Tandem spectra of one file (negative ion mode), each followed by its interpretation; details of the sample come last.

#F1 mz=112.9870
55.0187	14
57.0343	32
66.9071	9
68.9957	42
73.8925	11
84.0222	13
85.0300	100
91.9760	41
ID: No confident formula. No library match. Elutes at 10.6 min. CE 53.

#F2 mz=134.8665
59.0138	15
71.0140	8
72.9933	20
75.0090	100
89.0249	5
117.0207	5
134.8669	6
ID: No confident formula. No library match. The spectrum may be mixed. Elutes at 10.4 min. CE 53.

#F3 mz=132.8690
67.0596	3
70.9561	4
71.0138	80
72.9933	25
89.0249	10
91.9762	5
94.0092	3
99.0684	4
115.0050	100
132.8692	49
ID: No confident formula. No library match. The spectrum may be mixed. Elutes at 10.3 min. CE 53.

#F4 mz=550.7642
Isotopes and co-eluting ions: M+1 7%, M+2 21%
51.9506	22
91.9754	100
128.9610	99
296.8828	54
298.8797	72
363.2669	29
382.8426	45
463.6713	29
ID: Reads as inorganic or metal-containing ion. Elutes at 10.6 min. CE 53.

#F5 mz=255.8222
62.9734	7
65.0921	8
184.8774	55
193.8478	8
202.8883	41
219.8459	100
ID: Reads as inorganic or metal-containing ion. Elutes at 10.4 min. CE 53.

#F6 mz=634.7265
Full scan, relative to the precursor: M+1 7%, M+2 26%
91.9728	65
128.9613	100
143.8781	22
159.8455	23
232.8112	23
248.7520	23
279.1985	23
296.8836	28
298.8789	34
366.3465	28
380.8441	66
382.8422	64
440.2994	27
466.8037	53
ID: Reads as inorganic or metal-containing ion. Elutes at 10.6 min. CE 53.

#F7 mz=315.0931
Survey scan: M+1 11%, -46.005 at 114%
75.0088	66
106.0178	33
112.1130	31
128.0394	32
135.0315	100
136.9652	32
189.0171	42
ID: Precursor loses C6H12O6 to 135.0315. The ion is C10H19O11-. Another ion of the same compound would help confirm this. Much of the strong signal is not assigned to this ion. Elutes at 10.4 min. CE 53.

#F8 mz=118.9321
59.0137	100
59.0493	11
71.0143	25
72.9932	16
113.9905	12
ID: No confident formula. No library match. The spectrum may be mixed. Elutes at 10.4 min. CE 53.

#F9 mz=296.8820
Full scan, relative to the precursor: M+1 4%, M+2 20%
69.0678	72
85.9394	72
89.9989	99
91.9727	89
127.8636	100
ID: Reads as inorganic or metal-containing ion. Elutes at 10.5 min. CE 53.

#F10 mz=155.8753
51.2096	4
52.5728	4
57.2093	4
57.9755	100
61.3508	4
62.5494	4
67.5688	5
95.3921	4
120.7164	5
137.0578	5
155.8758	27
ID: Reads as inorganic or metal-containing ion. This scan alone may not settle the call. Elutes at 10.4 min. CE 53.

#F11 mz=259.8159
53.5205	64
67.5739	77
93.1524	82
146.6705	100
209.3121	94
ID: Reads as inorganic or metal-containing ion. This scan alone may not settle the call. Elutes at 10.4 min. CE 53.

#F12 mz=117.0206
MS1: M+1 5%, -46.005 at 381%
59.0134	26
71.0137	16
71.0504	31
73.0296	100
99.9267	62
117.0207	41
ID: No confident formula. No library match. Elutes at 10.3 min. CE 53.

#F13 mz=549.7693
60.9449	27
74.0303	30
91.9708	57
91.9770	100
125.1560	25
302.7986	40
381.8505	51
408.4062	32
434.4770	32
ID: Reads as inorganic or metal-containing ion. Elutes at 10.7 min. CE 53.

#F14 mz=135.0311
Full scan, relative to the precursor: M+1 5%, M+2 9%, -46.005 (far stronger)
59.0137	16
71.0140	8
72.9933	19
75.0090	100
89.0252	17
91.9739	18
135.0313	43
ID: Precursor loses CH2O2 to 89.0252. No confident formula. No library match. Elutes at 10.6 min. CE 53.

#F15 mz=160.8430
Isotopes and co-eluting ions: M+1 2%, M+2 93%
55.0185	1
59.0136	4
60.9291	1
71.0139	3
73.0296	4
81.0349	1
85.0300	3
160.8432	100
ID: No confident formula. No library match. Elutes at 10.4 min. CE 53.

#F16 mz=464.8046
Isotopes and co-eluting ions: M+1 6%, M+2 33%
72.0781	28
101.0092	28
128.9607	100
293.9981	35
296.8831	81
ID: Reads as inorganic or metal-containing ion. This scan alone may not settle the call. Elutes at 10.5 min. CE 53.

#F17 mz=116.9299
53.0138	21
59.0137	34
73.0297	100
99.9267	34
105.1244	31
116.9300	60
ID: No confident formula. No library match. The spectrum may be mixed. Elutes at 10.5 min. CE 53.

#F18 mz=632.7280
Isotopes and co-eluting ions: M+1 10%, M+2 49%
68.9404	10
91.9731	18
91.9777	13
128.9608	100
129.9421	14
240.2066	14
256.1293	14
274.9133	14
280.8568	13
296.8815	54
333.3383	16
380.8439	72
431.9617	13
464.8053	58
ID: Reads as inorganic or metal-containing ion. Elutes at 10.6 min. CE 53.

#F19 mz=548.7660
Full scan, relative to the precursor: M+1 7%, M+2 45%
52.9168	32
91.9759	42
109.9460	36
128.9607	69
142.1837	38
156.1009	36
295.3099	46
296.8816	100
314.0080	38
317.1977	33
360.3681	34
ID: Reads as inorganic or metal-containing ion. This scan alone may not settle the call. Elutes at 10.5 min. CE 53.

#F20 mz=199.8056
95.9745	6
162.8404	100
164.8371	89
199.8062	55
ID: Reads as inorganic or metal-containing ion. Elutes at 10.3 min. CE 53.

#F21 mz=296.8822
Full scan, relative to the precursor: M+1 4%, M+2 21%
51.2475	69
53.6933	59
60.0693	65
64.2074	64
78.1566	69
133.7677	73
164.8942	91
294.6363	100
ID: Reads as inorganic or metal-containing ion. This scan alone may not settle the call. Elutes at 10.7 min. CE 53.

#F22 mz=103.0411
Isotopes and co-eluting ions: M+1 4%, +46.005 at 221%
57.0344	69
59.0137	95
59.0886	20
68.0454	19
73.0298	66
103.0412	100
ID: Precursor loses CH2O to 73.0298. No confident formula. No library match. Elutes at 10.3 min. CE 53.

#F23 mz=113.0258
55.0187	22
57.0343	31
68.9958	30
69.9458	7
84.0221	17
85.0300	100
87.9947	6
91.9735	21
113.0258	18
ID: No confident formula. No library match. The spectrum may be mixed. Elutes at 10.5 min. CE 53.

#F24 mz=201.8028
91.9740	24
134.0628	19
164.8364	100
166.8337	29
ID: Reads as inorganic or metal-containing ion. Elutes at 10.4 min. CE 53.

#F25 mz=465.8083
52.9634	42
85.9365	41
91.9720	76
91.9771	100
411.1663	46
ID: Reads as inorganic or metal-containing ion. Elutes at 10.7 min. CE 53.

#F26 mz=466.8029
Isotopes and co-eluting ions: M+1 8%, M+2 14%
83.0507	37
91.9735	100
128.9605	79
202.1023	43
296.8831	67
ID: Reads as inorganic or metal-containing ion. Elutes at 10.6 min. CE 53.

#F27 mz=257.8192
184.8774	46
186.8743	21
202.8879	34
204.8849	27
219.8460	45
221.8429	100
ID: Reads as inorganic or metal-containing ion. Elutes at 10.4 min. CE 53.

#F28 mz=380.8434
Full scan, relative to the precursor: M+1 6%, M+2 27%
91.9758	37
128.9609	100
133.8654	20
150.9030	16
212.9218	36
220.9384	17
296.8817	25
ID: Reads as inorganic or metal-containing ion. Elutes at 10.5 min. CE 53.

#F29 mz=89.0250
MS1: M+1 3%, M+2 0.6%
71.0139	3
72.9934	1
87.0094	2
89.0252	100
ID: Precursor loses H2O to 71.0139. Peaks explained: 72.9934 C2HO3-, 71.0139 C3H3O2-. C3H5O3-; most likely C3H6O3 as [M-H]-. No structure assigned. Elutes at 10.7 min. CE 53.
Structure candidates for C3H6O3 [M-H]-, most likely first: 0.17 Lactic acid, CC(O)C(=O)O; 0.08 1,1-dihydroxypropan-2-one, CC(=O)C(O)O; 0.06 Dihydroxyacetone, O=C(CO)CO; 0.05 prop-2-ene-1,1,2-triol, C=C(O)C(O)O; 0.04 3,3-dihydroxypropanal, O=CCC(O)O; 0.60 something else

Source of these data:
Species: Rattus norvegicus
Acquired on: Thermo Q Exactive Orbitrap
Sample: material: serum; health: chronic social isolation (depression model); treatment: fluoxetine; dose: 15 mg/kg/day; time: 3 weeks treatment; group: Chronic social isolation
Dataset: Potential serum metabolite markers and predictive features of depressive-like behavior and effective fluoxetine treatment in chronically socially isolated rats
